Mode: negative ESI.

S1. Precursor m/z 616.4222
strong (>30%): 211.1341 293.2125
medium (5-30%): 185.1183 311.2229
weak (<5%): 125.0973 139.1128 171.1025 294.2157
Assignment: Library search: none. Candidate ion formulas, none certain: C36H58NO7- 0.85. If right, neutral C36H59NO7, [M-H]-. Assuming C36H58NO7-: peaks explained: 311.2229 C18H31O4-, 293.2125 C18H29O3-, 211.1341 C12H19O3-, 185.1183 C10H17O3-, 125.0973 C8H13O-. Collision energy 27.5.

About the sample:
Study organism: Zea mays
MS platform: Q Exactive
Project: Reference metabolome of Zea mays, several tissues, redundant spectra removed
